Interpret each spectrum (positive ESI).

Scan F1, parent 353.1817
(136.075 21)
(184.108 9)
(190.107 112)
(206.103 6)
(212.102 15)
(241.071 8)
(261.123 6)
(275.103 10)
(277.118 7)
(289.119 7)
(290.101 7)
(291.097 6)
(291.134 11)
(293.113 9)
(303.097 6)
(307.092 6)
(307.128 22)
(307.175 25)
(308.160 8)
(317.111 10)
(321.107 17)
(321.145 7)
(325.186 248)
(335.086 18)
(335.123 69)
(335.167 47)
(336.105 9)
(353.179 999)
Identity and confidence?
Best ion formula, uncertain: C16H25N4O5+. (p = 0.53). Eluted at 130 s.
Assigned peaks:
  353.179 = C16H25N4O5+ precursor
  325.186 = C15H25N4O4+ (CO lost)
  307.175 = C15H23N4O3+ (CH2O2 lost)
  307.128 = C15H19N2O5+ (CH6N2 lost)
  212.102 = C9H14N3O3+
  190.107 = C8H16NO4+
  136.075 = C8H10NO+

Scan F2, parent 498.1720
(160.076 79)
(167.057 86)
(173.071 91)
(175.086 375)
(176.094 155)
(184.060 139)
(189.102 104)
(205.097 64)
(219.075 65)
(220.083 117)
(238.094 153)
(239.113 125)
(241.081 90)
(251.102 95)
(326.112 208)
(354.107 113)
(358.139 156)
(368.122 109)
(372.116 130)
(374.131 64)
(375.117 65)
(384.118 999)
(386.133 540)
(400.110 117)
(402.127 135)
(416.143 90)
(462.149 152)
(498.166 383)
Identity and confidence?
Reads as calcium adduct ion (CaC17H34N2O12+). (p = 0.53). Eluted at 113 s.

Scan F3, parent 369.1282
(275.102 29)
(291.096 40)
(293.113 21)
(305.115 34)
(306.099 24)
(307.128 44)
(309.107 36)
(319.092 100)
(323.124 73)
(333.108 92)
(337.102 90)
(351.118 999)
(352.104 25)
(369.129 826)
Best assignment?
Ion C16H21N2O8+, likely [M+H]+ of C16H20N2O8; structure open. (p = 0.85). Eluted at 96 s.
Assigned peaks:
  369.129 = C16H21N2O8+ precursor
  351.118 = C16H19N2O7+ (H2O lost)
  337.102 = C15H17N2O7+ (CH4O lost)
  333.108 = C16H17N2O6+ (2 H2O lost)
  319.092 = C15H15N2O6+ (CH6O2 lost)
  307.128 = C15H19N2O5+ (CH2O3 lost)

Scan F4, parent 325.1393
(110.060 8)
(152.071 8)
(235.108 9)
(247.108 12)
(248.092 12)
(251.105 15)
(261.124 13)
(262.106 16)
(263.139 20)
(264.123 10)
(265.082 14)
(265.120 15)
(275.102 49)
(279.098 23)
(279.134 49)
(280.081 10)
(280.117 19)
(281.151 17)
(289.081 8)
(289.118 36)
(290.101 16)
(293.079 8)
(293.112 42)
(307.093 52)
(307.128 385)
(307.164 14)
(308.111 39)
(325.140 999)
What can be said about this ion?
Ion C15H21N2O6+, likely [M+H]+ of C15H20N2O6; structure open. (p = 0.80). Eluted at 121 s.
Assigned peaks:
  325.140 = C15H21N2O6+ precursor
  308.111 = C15H18NO6+ (NH3 lost)
  307.128 = C15H19N2O5+ (H2O lost)
  293.112 = C14H17N2O5+ (CH4O lost)
  290.101 = C15H16NO5+ (H2O + NH3 lost)
  289.118 = C15H17N2O4+ (2 H2O lost)
  280.117 = C14H18NO5+ (CH3NO lost)
  279.134 = C14H19N2O4+ (CH2O2 lost)
  275.102 = C14H15N2O4+ (CH6O2 lost)
  263.139 = C14H19N2O3+ (CH2O3 lost)
  262.106 = C14H16NO4+ (CH5NO2 lost)

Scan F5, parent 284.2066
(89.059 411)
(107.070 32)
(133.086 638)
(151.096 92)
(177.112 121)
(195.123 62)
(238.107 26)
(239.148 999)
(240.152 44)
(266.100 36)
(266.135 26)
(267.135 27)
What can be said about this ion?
[M+NH4]+ of C12H26O6; best candidate, uncertain: 3,6,9,12,15-Pentaoxaheptadecan-1-ol, CCOCCOCCOCCOCCOCCO. Likely class: Organooxygen compounds. (p = 0.54). Eluted at 127 s.
Possible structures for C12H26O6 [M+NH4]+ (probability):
  3,6,9,12,15-Pentaoxaheptadecan-1-ol, CCOCCOCCOCCOCCOCCO: 0.54
  other: 0.46
Assigned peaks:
  239.148 = C10H23O6+ (C2H7N lost)
  195.123 = C8H19O5+ (C4H11NO lost)
  151.096 = C6H15O4+
  133.086 = C6H13O3+
  89.059 = C4H9O2+

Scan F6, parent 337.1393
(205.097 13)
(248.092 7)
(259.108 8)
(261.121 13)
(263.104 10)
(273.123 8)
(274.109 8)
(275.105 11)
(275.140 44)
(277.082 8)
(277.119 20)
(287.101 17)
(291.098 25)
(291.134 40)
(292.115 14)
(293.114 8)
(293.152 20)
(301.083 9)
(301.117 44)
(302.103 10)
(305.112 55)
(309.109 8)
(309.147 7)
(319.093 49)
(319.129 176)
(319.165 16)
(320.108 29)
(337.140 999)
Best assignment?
Mass differences fit CH4O to 305.112, 2 H2O to 301.117. Eluted at 120 s.

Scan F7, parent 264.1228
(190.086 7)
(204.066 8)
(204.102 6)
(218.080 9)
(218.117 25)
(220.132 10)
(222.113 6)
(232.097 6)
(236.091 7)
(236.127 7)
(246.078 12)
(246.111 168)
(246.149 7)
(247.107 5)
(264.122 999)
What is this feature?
Ion C14H18NO4+, likely [M+H]+ of C14H17NO4; structure open. (p = 0.72). Eluted at 104 s.
Assigned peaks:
  264.122 = C14H18NO4+ precursor
  246.111 = C14H16NO3+ (H2O lost)
  236.091 = C12H14NO4+ (C2H4 lost)
  220.132 = C13H18NO2+ (CO2 lost)
  218.117 = C13H16NO2+ (CH2O2 lost)
  218.080 = C12H12NO3+ (C2H6O lost)
  204.066 = C11H10NO3+ (C3H8O lost)
  190.086 = C11H12NO2+ (C3H6O2 lost)

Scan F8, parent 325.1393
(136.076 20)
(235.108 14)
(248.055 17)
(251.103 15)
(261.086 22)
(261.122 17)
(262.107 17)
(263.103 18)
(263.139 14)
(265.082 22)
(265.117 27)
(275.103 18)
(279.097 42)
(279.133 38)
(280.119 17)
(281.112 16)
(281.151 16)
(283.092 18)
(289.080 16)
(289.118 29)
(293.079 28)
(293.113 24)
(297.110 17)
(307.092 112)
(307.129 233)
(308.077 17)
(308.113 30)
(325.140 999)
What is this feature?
Mass differences fit NH3 to 308.113, H2O to 307.129, CH2O2 to 279.133, C2H6O to 279.097. Eluted at 91 s.

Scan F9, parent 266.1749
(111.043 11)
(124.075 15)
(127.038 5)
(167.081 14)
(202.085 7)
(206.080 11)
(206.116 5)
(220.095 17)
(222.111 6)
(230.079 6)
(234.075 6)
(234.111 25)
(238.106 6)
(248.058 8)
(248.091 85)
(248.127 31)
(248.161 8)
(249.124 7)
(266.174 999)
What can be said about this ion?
Best ion formula, uncertain: C15H24NO3+. This scan alone may not settle the call. Eluted at 126 s.

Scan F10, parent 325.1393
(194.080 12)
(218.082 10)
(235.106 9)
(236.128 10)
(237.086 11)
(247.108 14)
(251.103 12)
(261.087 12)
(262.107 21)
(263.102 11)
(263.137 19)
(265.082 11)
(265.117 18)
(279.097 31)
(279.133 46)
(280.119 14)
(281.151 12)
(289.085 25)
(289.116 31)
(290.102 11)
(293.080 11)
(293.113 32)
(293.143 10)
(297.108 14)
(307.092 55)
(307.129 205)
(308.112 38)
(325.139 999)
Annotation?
Ion C15H21N2O6+, likely [M+H]+ of C15H20N2O6; structure open. Eluted at 106 s.

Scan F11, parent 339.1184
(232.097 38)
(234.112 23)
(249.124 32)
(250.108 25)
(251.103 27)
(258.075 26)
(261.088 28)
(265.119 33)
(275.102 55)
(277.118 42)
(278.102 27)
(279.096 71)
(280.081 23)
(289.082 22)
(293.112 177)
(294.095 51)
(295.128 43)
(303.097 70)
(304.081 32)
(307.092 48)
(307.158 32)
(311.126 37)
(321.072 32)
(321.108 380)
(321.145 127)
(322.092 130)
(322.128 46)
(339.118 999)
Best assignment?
Ion C15H19N2O7+, likely [M+H]+ of C15H18N2O7; structure open. Eluted at 95 s.

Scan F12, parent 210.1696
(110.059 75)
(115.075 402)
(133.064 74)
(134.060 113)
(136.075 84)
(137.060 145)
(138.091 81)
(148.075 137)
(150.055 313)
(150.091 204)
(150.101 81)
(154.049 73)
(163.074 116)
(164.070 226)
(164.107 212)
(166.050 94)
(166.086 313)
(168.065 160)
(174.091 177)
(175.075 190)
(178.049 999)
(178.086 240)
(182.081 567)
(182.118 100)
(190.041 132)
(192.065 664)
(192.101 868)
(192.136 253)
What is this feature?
Best ion formula, uncertain: C9H24NO4+. Another ion of the same compound would help confirm this. Eluted at 115 s.

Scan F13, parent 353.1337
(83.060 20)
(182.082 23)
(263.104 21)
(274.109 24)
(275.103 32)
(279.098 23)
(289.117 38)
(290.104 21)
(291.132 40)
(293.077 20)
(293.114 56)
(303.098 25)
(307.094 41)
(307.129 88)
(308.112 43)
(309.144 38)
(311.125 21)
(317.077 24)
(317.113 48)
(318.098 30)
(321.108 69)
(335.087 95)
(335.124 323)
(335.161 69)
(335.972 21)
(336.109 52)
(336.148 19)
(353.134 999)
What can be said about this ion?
Best ion formula, uncertain: C16H21N2O7+. This scan alone may not settle the call. Eluted at 107 s.

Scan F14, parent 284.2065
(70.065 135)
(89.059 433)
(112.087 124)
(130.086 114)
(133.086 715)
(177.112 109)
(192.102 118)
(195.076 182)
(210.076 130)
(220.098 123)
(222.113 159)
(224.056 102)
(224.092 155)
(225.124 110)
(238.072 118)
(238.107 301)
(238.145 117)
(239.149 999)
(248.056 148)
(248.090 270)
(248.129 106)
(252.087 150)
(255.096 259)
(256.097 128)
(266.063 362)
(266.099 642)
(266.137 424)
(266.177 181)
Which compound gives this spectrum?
Best ion formula, uncertain: C12H30NO6+. Eluted at 108 s.

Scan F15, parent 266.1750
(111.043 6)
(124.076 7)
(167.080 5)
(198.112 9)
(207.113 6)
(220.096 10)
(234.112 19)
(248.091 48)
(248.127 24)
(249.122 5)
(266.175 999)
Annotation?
Best ion formula, uncertain: C15H24NO3+. This scan alone may not settle the call. Eluted at 124 s.

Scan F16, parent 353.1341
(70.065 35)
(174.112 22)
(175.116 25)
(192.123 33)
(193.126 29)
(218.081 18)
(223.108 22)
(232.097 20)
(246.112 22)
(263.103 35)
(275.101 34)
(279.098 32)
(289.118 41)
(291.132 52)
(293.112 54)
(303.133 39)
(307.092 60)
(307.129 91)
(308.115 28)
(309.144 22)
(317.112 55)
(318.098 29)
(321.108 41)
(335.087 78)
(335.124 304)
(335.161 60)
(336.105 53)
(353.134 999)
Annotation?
Best ion formula, uncertain: C16H21N2O7+. This scan alone may not settle the call. Eluted at 95 s.

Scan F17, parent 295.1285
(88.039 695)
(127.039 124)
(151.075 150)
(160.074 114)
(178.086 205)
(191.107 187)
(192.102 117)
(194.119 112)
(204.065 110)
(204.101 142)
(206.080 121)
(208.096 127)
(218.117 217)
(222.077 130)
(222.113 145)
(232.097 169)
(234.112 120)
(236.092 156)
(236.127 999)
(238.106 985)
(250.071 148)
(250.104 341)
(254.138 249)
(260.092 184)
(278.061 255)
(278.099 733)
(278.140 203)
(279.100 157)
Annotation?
Ion formula C14H19N2O5+; adduct and structure open. This scan alone may not settle the call. (p = 0.98). Eluted at 96 s.
Assigned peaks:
  260.092 = C14H14NO4+ (H2O + NH3 lost)
  238.106 = C12H16NO4+ (C2H3NO lost)
  236.127 = C13H18NO3+ (CHNO2 lost)
  234.112 = C13H16NO3+ (CH3NO2 lost)
  232.097 = C13H14NO3+ (CH5NO2 lost)
  222.077 = C14H10N2O+•
  218.117 = C13H16NO2+ (CH3NO3 lost)
  208.096 = C11H14NO3+ (C3H5NO2 lost)
  206.080 = C11H12NO3+ (C3H7NO2 lost)
  204.101 = C12H14NO2+ (C2H5NO3 lost)
  204.065 = C11H10NO3+ (C3H9NO2 lost)
  191.107 = C12H15O2+
  178.086 = C10H12NO2+
  160.074 = C10H10NO+
  151.075 = C9H11O2+
  127.039 = C6H7O3+
  88.039 = C3H6NO2+

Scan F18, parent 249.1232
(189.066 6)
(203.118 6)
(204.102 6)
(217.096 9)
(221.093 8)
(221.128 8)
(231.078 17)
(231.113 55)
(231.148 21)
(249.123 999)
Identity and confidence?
Ion C13H17N2O3+, likely [M+H]+ of C13H16N2O3; structure open. (p = 0.70). Eluted at 128 s.
Assigned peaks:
  249.123 = C13H17N2O3+ precursor
  231.113 = C13H15N2O2+ (H2O lost)
  221.128 = C12H17N2O2+ (CO lost)
  217.096 = C12H13N2O2+ (CH4O lost)
  204.102 = C12H14NO2+ (CH3NO lost)
  189.066 = C10H9N2O2+ (C3H8O lost)

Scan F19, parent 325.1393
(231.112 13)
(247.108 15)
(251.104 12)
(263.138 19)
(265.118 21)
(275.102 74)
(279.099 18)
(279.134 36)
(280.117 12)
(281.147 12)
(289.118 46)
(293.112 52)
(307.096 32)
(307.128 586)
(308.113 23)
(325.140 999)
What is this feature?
Ion C15H21N2O6+, likely [M+H]+ of C15H20N2O6; structure open. (p = 0.74). Eluted at 119 s.
Assigned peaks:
  325.140 = C15H21N2O6+ precursor
  307.128 = C15H19N2O5+ (H2O lost)
  293.112 = C14H17N2O5+ (CH4O lost)
  289.118 = C15H17N2O4+ (2 H2O lost)
  275.102 = C14H15N2O4+ (CH6O2 lost)

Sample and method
Source given for the study: environmental samples
Acquired on: LTQ Orbitrap Elite
Preparation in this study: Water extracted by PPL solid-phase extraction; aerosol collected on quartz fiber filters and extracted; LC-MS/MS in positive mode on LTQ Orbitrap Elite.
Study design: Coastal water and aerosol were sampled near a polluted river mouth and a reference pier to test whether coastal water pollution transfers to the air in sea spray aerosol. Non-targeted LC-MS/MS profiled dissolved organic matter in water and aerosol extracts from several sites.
Sample metadata: material: seawater or river water; setting: surf zone; extract: PPL solid-phase extraction; latitude and longitude as deposited: 32.54 N, 117.13 W; method: LC-MS/MS positive mode, LTQ Orbitrap Elite; site: Border Field
Study: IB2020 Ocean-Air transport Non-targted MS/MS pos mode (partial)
